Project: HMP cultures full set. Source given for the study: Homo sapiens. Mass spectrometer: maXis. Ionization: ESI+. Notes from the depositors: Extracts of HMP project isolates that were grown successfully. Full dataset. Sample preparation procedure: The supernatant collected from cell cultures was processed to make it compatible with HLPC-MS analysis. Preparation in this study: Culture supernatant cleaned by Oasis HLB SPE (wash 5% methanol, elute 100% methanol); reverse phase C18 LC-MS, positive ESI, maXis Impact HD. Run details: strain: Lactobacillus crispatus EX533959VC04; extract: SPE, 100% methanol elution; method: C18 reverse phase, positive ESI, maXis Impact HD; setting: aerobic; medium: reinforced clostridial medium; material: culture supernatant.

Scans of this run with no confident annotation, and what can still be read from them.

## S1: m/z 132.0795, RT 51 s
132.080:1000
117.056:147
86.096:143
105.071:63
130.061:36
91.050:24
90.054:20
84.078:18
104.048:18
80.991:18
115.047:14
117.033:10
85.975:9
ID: Tentative composition C9H10N+. This scan alone may not settle the call.

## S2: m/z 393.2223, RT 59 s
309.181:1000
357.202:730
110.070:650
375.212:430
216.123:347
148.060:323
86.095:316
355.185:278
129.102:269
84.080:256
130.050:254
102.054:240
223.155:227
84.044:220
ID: Tentative composition C17H33N2O8+. This scan alone may not settle the call. (p = 0.75).
Annotated peaks: 375.212 = C17H31N2O7+ loss of H2O | 357.202 = C17H29N2O6+ loss of 2 H2O | 309.181 = C16H25N2O4+ loss of CH8O4 | 223.155 = C13H21NO2+• | 216.123 = C10H18NO4+ | 148.060 = C5H10NO4+ | 130.050 = C5H8NO3+ | 102.054 = C4H8NO2+ | 86.095 = C5H12N+ | 84.080 = C5H10N+ | 84.044 = C4H6NO+

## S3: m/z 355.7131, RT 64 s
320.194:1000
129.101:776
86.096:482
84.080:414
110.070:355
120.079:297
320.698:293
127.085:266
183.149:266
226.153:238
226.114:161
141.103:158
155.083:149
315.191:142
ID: By mass alone: 86.096 C5H12N+, 84.080 C5H10N+. No formula scored well. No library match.

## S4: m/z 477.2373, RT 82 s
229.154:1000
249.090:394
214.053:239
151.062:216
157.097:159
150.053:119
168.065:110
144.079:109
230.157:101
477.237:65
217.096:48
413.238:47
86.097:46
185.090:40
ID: Ion C20H37N4O7S+, likely [M+H]+ of C20H36N4O7S; structure open. Class: Polypeptides. (p = 0.90).
Annotated peaks: 477.237 = C20H37N4O7S+ (precursor) | 413.238 = C19H33N4O6+ loss of CH4OS | 229.154 = C11H21N2O3+ | 217.096 = C12H13N2O2+ | 214.053 = C9H12NO3S+ | 168.065 = C8H10NO3+ | 157.097 = C7H13N2O2+ | 151.062 = C8H9NO2+• | 144.079 = C10H10N+ | 86.097 = C5H12N+
Ranked candidates for C20H36N4O7S [M+H]+: 0.08 CCC(C)C(NC(=O)C1CCCN1C(=O)C(CCS(C)=O)NC(=O)C(N)C(C)O)C(=O)O (in silico) | 0.03 CC(C)CC(NC(=O)C1CCCN1C(=O)C(CCS(C)=O)NC(=O)C(N)C(C)O)C(=O)O (in silico) | 0.89 other

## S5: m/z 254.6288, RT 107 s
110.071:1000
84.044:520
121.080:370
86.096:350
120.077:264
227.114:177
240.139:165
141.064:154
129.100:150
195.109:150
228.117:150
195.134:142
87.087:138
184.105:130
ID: No formula scored well. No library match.

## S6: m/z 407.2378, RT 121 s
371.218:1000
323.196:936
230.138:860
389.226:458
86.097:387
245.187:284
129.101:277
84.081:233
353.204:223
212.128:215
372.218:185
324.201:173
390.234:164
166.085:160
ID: Tentative composition C18H35N2O8+. (p = 0.81).
Annotated peaks: 389.226 = C18H33N2O7+ loss of H2O | 371.218 = C18H31N2O6+ loss of 2 H2O | 353.204 = C18H29N2O5+ loss of 3 H2O | 323.196 = C17H27N2O4+ loss of CH8O4 | 245.187 = C12H25N2O3+ | 230.138 = C11H20NO4+ | 212.128 = C11H18NO3+ | 166.085 = C9H12NO2+ | 86.097 = C5H12N+ | 84.081 = C5H10N+

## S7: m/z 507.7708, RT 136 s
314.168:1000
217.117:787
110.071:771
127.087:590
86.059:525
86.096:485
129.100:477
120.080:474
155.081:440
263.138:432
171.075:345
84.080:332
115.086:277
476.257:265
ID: By mass alone: 127.087 C6H11N2O+, 115.086 C5H11N2O+, 86.096 C5H12N+, 86.059 C4H8NO+, 84.080 C5H10N+. No formula scored well. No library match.

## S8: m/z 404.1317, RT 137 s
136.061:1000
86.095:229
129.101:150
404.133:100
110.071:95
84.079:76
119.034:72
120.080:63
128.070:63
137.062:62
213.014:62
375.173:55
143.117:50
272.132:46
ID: [M+H]+ of C14H22N5O7P; a weak lead is B-Factor, CCCCOP(=O)(O)OC1C(CO)OC(n2cnc3c(N)ncnc32)C1O or something close to it. Class: Purine nucleotides. (p = 0.52).
Annotated peaks: 404.133 = C14H23N5O7P+ (precursor) | 143.117 = C7H15N2O+ | 128.070 = C6H10NO2+ | 86.095 = C5H12N+
Ranked candidates for C14H22N5O7P [M+H]+: 0.22 B-Factor, CCCCOP(=O)(O)OC1C(CO)OC(n2cnc3c(N)ncnc32)C1O | 0.08 CCCCOC1C(OP(=O)(O)O)C(CO)OC1n1cnc2c(N)ncnc21 (in silico) | 0.70 other

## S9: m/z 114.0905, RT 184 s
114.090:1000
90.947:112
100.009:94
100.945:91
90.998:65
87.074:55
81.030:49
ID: Composition C6H12NO+; not identified further. This scan alone may not settle the call.

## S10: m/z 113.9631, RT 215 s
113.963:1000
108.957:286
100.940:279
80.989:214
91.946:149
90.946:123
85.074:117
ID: Reads as inorganic or metal-containing ion. (p = 0.80)

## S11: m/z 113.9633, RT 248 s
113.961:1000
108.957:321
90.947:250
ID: Reads as inorganic or metal-containing ion. (p = 0.80)

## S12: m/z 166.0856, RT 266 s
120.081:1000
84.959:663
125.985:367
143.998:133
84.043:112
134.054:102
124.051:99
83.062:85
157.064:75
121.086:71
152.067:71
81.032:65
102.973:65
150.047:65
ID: Tentative composition C9H12NO2+. This scan alone may not settle the call. Some main peaks are unassigned, so the spectrum may be mixed.

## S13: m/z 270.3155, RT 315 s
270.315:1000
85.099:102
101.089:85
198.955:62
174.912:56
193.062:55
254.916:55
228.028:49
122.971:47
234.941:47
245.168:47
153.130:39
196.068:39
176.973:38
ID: Tentative composition C18H40N+.
